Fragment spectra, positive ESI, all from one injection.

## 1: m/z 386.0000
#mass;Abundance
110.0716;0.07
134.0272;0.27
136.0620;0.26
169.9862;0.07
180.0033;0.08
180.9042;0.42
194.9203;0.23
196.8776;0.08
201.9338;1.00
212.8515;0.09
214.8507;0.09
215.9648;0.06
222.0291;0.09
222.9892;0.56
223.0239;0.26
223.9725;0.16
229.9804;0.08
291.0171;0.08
Low-mass fragments fit 136.0620 C5H6N5+, 110.0716 C5H8N3+. No confident formula. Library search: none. RT = 15 s

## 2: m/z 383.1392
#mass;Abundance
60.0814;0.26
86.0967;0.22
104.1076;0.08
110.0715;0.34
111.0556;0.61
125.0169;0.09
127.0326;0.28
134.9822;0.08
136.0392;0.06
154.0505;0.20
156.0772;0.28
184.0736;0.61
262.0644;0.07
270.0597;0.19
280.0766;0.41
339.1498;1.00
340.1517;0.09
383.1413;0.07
Neutral losses: CO2 to 339.1498. Low-mass fragments fit 156.0772 C6H10N3O2+, 154.0505 C7H8NO3+, 111.0556 C5H7N2O+, 110.0715 C5H8N3+, 104.1076 C5H14NO+, 86.0967 C5H12N+, 60.0814 C3H10N+. Tentative formulas, best first: C16H23N4O5S+, score 0.20. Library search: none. RT = 21 s

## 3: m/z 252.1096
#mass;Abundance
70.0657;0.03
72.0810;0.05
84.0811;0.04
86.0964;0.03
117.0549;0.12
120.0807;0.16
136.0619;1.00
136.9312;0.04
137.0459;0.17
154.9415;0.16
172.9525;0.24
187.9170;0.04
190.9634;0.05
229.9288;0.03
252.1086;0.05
Tentatively Deoxyadenosine, Nc1ncnc2c1ncn2C1CC(O)C(CO)O1 (C10H13N5O3, [M+H]+). Likely class: Purine nucleosides. RT = 25 s.
Possible structures for C10H13N5O3 [M+H]+ (probability): 0.65 Deoxyadenosine, Nc1ncnc2c1ncn2C1CC(O)C(CO)O1; 0.35 something else
Peak formulas, by exact mass: 252.1086 precursor; 137.0459 C5H5N4O+ (loss of C5H9NO2); 136.0619 C5H6N5+ (loss of C5H8O3); 120.0807 C8H10N+ (loss of C2H4N4O3); 117.0549 C5H9O3+ (loss of C5H5N5); 72.0810 C4H10N+ (loss of C6H4N4O3)

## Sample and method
Organism or sample type: Mus musculus
Instrument: Q Exactive
Run details: method: C18 reverse phase, positive ESI, Q Exactive; extract: methanol-water (1:1); sex: female; material: kidney
Title: ABX 3D Mouse Plates 17-21
Tags: Antibiotics, mouse models
MassIVE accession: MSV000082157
